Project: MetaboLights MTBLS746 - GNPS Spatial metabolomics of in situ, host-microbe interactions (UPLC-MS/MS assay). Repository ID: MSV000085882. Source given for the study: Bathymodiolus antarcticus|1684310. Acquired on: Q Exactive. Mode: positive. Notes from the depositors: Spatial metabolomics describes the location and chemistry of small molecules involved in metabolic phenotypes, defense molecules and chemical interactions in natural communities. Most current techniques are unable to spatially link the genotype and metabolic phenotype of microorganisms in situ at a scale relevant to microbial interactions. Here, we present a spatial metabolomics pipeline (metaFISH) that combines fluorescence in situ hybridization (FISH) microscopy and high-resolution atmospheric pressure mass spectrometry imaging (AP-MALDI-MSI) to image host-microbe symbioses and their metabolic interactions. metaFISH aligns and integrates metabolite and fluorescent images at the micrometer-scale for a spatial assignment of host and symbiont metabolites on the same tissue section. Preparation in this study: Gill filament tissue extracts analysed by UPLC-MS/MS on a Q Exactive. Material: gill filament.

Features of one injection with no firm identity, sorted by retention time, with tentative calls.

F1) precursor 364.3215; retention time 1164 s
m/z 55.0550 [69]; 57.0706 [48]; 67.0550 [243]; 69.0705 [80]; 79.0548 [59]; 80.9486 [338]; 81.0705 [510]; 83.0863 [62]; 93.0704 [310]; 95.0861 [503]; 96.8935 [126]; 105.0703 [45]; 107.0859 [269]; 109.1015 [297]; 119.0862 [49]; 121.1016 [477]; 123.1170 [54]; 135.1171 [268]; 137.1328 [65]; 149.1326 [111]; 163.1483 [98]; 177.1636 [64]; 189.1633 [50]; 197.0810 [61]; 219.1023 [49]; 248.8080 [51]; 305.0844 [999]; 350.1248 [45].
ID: C23H42NO2+; most likely C23H38O2 as [M+NH4]+. No structure assigned.
Fragment ions: 189.1633 = C14H21+; 177.1636 = C13H21+; 163.1483 = C12H19+; 149.1326 = C11H17+; 137.1328 = C10H17+; 135.1171 = C10H15+; 123.1170 = C9H15+; 121.1016 = C9H13+; 119.0862 = C9H11+; 109.1015 = C8H13+; 107.0859 = C8H11+; 105.0703 = C8H9+; 95.0861 = C7H11+; 93.0704 = C7H9+; 83.0863 = C6H11+; 81.0705 = C6H9+; 79.0548 = C6H7+; 69.0705 = C5H9+; 67.0550 = C5H7+; 57.0706 = C4H9+; 55.0550 = C4H7+

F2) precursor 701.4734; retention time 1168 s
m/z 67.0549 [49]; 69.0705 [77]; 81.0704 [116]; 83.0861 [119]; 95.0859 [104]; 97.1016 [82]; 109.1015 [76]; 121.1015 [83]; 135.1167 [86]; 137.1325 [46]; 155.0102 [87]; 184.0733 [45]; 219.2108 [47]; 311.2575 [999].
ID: Tentative composition C38H70O9P+.

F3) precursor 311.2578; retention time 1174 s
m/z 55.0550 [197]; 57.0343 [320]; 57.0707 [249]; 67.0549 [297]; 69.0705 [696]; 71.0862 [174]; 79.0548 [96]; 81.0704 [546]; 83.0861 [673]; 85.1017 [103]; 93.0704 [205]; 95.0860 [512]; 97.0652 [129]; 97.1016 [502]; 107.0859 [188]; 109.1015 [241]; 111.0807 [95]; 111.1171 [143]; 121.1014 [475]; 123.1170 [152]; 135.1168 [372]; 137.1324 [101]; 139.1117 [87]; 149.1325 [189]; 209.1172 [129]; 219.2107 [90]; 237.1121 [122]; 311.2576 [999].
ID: C19H35O3+; most likely C19H36O4 as [M+H-H2O]+. No structure assigned. Likely class: Glycerolipids.
Fragment ions: 311.2576 = C19H35O3+ precursor; 219.2107 = C16H27+ (loss of C3H8O3); 149.1325 = C11H17+; 139.1117 = C9H15O+; 137.1324 = C10H17+; 135.1168 = C10H15+; 123.1170 = C9H15+; 121.1014 = C9H13+; 111.1171 = C8H15+; 111.0807 = C7H11O+; 109.1015 = C8H13+; 107.0859 = C8H11+; 97.1016 = C7H13+; 97.0652 = C6H9O+; 95.0860 = C7H11+; 93.0704 = C7H9+; 85.1017 = C6H13+; 83.0861 = C6H11+; 81.0704 = C6H9+; 79.0548 = C6H7+; 71.0862 = C5H11+; 69.0705 = C5H9+; 67.0549 = C5H7+; 57.0707 = C4H9+; 57.0343 = C3H5O+; 55.0550 = C4H7+

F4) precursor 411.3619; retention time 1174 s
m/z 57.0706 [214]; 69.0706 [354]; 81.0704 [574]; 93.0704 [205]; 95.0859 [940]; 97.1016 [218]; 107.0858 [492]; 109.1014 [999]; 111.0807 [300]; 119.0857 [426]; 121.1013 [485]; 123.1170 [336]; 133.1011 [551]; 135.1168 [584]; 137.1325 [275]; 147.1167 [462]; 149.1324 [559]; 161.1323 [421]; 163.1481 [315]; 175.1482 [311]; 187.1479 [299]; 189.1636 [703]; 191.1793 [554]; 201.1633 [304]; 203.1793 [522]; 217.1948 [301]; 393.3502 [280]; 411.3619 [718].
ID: C29H47O+; most likely C29H46O as [M+H]+. No structure assigned.
Fragment ions: 411.3619 = C29H47O+ precursor; 217.1948 = C16H25+; 203.1793 = C15H23+; 201.1633 = C15H21+; 191.1793 = C14H23+; 189.1636 = C14H21+; 187.1479 = C14H19+; 175.1482 = C13H19+; 163.1481 = C12H19+; 161.1323 = C12H17+; 149.1324 = C11H17+; 147.1167 = C11H15+; 137.1325 = C10H17+; 135.1168 = C10H15+; 133.1011 = C10H13+; 123.1170 = C9H15+; 121.1013 = C9H13+; 119.0857 = C9H11+; 111.0807 = C7H11O+; 109.1014 = C8H13+; 107.0858 = C8H11+; 97.1016 = C7H13+; 95.0859 = C7H11+; 93.0704 = C7H9+; 81.0704 = C6H9+; 69.0706 = C5H9+; 57.0706 = C4H9+

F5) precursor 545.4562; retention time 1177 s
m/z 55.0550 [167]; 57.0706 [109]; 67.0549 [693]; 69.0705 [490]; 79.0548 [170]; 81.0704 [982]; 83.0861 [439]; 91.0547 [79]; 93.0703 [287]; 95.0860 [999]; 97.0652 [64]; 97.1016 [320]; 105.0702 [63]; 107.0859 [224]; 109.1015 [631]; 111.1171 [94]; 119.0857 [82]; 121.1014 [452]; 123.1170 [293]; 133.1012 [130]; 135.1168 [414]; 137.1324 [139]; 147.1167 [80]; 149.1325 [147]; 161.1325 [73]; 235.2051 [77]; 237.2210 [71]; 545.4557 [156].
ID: Tentative composition C35H61O4+.
Fragment ions: 545.4557 = C35H61O4+ precursor; 237.2210 = C16H29O+; 161.1325 = C12H17+; 149.1325 = C11H17+; 147.1167 = C11H15+; 137.1324 = C10H17+; 135.1168 = C10H15+; 133.1012 = C10H13+; 123.1170 = C9H15+; 121.1014 = C9H13+; 119.0857 = C9H11+; 111.1171 = C8H15+; 109.1015 = C8H13+; 107.0859 = C8H11+; 105.0702 = C8H9+; 97.1016 = C7H13+; 97.0652 = C6H9O+; 95.0860 = C7H11+; 93.0703 = C7H9+; 91.0547 = C7H7+; 83.0861 = C6H11+; 81.0704 = C6H9+; 79.0548 = C6H7+; 69.0705 = C5H9+; 67.0549 = C5H7+; 57.0706 = C4H9+; 55.0550 = C4H7+

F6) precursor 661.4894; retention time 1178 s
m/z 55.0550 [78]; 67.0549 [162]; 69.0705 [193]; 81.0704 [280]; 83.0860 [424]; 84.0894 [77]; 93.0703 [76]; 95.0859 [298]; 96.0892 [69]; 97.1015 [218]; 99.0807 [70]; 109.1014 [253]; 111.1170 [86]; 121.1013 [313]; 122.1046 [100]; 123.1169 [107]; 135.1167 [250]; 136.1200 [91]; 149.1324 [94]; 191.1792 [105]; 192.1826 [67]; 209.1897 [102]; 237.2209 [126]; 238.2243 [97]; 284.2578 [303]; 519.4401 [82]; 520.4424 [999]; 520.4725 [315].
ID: Precursor loses C2H8NO4P to 520.4725. Low-mass fragments fit 149.1324 C11H17+, 135.1167 C10H15+, 123.1169 C9H15+, 121.1013 C9H13+, 111.1170 C8H15+, 109.1014 C8H13+, 99.0807 C6H11O+, 97.1015 C7H13+, 95.0859 C7H11+, 93.0703 C7H9+, 83.0860 C6H11+, 81.0704 C6H9+, 69.0705 C5H9+.

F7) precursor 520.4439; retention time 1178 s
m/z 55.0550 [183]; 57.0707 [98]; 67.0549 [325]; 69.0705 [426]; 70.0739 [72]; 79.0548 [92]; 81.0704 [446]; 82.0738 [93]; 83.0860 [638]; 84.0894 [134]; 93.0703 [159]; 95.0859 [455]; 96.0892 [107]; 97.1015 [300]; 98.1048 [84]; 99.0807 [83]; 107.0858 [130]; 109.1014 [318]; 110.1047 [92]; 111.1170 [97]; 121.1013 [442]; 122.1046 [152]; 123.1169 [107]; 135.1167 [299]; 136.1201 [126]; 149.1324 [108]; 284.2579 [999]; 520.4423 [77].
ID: Tentative composition C33H59O4+. Likely class: Glycerolipids. What was isolated is the M+1 isotope of that ion.

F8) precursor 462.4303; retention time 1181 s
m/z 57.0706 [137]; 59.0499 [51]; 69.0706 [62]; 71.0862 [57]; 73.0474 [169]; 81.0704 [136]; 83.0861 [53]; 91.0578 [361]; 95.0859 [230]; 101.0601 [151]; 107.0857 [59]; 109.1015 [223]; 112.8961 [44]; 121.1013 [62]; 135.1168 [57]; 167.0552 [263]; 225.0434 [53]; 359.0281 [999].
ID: Likely siloxane background ion.

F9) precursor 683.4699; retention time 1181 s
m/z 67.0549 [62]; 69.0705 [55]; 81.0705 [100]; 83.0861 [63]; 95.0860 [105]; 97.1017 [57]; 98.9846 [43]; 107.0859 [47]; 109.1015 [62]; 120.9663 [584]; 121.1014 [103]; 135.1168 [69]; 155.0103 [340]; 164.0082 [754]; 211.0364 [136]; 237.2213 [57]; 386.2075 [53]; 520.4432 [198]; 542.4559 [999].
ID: Low-mass fragments fit 135.1168 C10H15+, 121.1014 C9H13+, 109.1015 C8H13+, 97.1017 C7H13+, 95.0860 C7H11+, 83.0861 C6H11+, 81.0705 C6H9+, 69.0705 C5H9+.

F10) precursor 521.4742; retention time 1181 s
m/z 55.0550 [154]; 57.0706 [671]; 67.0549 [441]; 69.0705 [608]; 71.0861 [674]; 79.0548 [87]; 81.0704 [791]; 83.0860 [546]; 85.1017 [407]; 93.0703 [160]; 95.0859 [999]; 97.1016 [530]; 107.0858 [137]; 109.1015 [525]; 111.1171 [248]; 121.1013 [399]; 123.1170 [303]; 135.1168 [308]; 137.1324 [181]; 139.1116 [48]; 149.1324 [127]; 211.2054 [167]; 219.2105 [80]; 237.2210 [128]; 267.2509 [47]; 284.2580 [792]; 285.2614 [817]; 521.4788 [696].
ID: Low-mass fragments fit 149.1324 C11H17+, 137.1324 C10H17+, 135.1168 C10H15+, 123.1170 C9H15+, 121.1013 C9H13+, 111.1171 C8H15+, 109.1015 C8H13+, 107.0858 C8H11+, 97.1016 C7H13+, 95.0859 C7H11+, 93.0703 C7H9+, 85.1017 C6H13+, 83.0860 C6H11+, 81.0704 C6H9+, 79.0548 C6H7+, 71.0861 C5H11+, 69.0705 C5H9+, 67.0549 C5H7+.

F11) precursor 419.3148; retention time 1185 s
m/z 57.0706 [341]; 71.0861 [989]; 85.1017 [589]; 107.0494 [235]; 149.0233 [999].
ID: C26H43O4+; most likely C26H42O4 as [M+H]+. No structure assigned. Likely class: Benzene and substituted derivatives.
Fragment ions: 149.0233 = C8H5O3+; 107.0494 = C7H7O+; 85.1017 = C6H13+; 71.0861 = C5H11+; 57.0706 = C4H9+
Ranked candidates for C26H42O4 [M+H]+: 0.30 Diisononyl phthalate, CC(C)CCCCCCOC(=O)c1ccccc1C(=O)OCCCCCCC(C)C; 0.08 2-O-pentadecyl 1-O-propyl benzene-1,2-dicarboxylate, CCCCCCCCCCCCCCCOC(=O)c1ccccc1C(=O)OCCC; 0.05 Bis(3,5,5-trimethylhexyl) phthalate, CC(CCOC(=O)c1ccccc1C(=O)OCCC(C)CC(C)(C)C)CC(C)(C)C; 0.04 Dinonyl phthalate, CCCCCCCCCOC(=O)c1ccccc1C(=O)OCCCCCCCCC; 0.53 not listed

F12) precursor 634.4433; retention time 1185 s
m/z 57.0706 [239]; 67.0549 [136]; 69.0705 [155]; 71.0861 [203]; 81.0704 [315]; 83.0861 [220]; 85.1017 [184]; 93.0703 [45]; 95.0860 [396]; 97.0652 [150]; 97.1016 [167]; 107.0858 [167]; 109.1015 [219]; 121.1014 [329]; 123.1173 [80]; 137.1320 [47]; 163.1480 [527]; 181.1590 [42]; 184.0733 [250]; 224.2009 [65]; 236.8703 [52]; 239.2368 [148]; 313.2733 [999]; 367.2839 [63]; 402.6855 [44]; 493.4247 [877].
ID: Ion formula C33H65NO8P+; adduct and structure open. Likely class: Glycerophospholipids.
Fragment ions: 493.4247 = C31H57O4+; 239.2368 = C16H31O+; 224.2009 = C14H26NO+; 184.0733 = C5H15NO4P+; 181.1590 = C12H21O+; 163.1480 = C12H19+; 137.1320 = C10H17+; 123.1173 = C9H15+; 121.1014 = C9H13+; 109.1015 = C8H13+; 107.0858 = C8H11+; 97.1016 = C7H13+; 97.0652 = C6H9O+; 95.0860 = C7H11+; 93.0703 = C7H9+; 85.1017 = C6H13+; 83.0861 = C6H11+; 81.0704 = C6H9+; 71.0861 = C5H11+; 69.0705 = C5H9+; 67.0549 = C5H7+; 57.0706 = C4H9+

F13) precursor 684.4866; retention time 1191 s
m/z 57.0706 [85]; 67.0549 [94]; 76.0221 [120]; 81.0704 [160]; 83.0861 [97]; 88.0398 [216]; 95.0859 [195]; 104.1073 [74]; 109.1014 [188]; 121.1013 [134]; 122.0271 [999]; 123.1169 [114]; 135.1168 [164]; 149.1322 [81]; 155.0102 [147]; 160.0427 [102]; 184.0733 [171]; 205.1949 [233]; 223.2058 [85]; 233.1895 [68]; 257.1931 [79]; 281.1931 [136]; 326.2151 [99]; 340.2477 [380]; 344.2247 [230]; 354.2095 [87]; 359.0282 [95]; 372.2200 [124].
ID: Low-mass fragments fit 135.1168 C10H15+, 123.1169 C9H15+, 121.1013 C9H13+, 109.1014 C8H13+, 104.1073 C5H14NO+, 95.0859 C7H11+, 88.0398 C3H6NO2+, 83.0861 C6H11+, 81.0704 C6H9+.

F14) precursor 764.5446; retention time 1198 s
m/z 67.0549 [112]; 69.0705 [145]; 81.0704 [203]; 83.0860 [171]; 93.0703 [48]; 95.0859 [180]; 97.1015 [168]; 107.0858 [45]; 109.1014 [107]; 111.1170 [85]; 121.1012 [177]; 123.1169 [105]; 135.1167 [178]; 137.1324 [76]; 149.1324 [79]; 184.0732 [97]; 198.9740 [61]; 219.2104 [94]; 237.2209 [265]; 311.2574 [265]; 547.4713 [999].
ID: Tentative composition C40H79NO10P+.
Fragment ions: 237.2209 = C16H29O+; 219.2104 = C16H27+; 184.0732 = C5H15NO4P+; 149.1324 = C11H17+; 137.1324 = C10H17+; 135.1167 = C10H15+; 123.1169 = C9H15+; 121.1012 = C9H13+; 111.1170 = C8H15+; 109.1014 = C8H13+; 107.0858 = C8H11+; 97.1015 = C7H13+; 95.0859 = C7H11+; 93.0703 = C7H9+; 83.0860 = C6H11+; 81.0704 = C6H9+; 69.0705 = C5H9+; 67.0549 = C5H7+

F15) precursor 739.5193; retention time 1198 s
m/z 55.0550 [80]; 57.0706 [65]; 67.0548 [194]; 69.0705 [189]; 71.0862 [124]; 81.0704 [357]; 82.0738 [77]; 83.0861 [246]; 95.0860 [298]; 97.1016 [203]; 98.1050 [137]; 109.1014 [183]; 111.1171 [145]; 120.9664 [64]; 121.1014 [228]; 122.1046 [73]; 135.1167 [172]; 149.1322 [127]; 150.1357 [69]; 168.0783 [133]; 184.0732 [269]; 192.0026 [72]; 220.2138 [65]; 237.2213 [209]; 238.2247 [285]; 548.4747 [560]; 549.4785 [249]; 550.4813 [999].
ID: Low-mass fragments fit 135.1167 C10H15+, 121.1014 C9H13+, 111.1171 C8H15+, 109.1014 C8H13+, 97.1016 C7H13+, 95.0860 C7H11+, 83.0861 C6H11+, 81.0704 C6H9+, 71.0862 C5H11+, 69.0705 C5H9+, 67.0548 C5H7+.

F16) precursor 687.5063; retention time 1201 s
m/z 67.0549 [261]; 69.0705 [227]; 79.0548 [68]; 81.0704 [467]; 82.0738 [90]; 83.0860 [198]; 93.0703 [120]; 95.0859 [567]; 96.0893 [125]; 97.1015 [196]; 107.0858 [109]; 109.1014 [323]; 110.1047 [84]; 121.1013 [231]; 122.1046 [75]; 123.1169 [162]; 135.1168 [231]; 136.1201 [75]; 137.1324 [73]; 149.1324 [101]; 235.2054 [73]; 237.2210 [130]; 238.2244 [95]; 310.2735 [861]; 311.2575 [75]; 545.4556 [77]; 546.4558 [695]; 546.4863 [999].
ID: Tentative composition C37H72N2O7P+.
Fragment ions: 237.2210 = C16H29O+; 235.2054 = C16H27O+; 149.1324 = C11H17+; 137.1324 = C10H17+; 135.1168 = C10H15+; 123.1169 = C9H15+; 121.1013 = C9H13+; 109.1014 = C8H13+; 107.0858 = C8H11+; 97.1015 = C7H13+; 95.0859 = C7H11+; 93.0703 = C7H9+; 83.0860 = C6H11+; 81.0704 = C6H9+; 79.0548 = C6H7+; 69.0705 = C5H9+; 67.0549 = C5H7+

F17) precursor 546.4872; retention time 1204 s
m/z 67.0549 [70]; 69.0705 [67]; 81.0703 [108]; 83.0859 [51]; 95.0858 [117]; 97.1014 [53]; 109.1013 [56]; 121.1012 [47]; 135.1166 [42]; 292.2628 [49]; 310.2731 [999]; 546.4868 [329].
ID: Tentative composition C35H64NO3+.

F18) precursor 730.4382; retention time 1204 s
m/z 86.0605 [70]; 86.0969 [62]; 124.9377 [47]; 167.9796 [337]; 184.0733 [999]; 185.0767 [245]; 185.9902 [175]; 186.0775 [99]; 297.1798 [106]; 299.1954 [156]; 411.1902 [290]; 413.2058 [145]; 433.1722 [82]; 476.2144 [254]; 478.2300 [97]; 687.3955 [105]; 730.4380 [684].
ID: Low-mass fragments fit 86.0969 C5H12N+, 86.0605 C4H8NO+.

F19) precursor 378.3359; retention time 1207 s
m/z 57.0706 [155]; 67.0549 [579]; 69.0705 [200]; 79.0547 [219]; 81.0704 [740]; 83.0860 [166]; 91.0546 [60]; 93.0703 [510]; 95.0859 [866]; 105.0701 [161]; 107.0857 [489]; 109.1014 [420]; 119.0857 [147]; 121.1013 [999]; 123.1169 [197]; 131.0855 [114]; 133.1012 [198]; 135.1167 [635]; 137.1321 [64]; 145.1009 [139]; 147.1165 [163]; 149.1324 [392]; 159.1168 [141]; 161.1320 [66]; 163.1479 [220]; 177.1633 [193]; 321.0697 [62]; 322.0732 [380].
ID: C24H44NO2+; most likely C24H40O2 as [M+NH4]+. No structure assigned. Likely class: Fatty Acyls.
Fragment ions: 177.1633 = C13H21+; 163.1479 = C12H19+; 161.1320 = C12H17+; 159.1168 = C12H15+; 149.1324 = C11H17+; 147.1165 = C11H15+; 145.1009 = C11H13+; 137.1321 = C10H17+; 135.1167 = C10H15+; 133.1012 = C10H13+; 131.0855 = C10H11+; 123.1169 = C9H15+; 121.1013 = C9H13+; 119.0857 = C9H11+; 109.1014 = C8H13+; 107.0857 = C8H11+; 105.0701 = C8H9+; 95.0859 = C7H11+; 93.0703 = C7H9+; 91.0546 = C7H7+; 83.0860 = C6H11+; 81.0704 = C6H9+; 79.0547 = C6H7+; 69.0705 = C5H9+; 67.0549 = C5H7+; 57.0706 = C4H9+
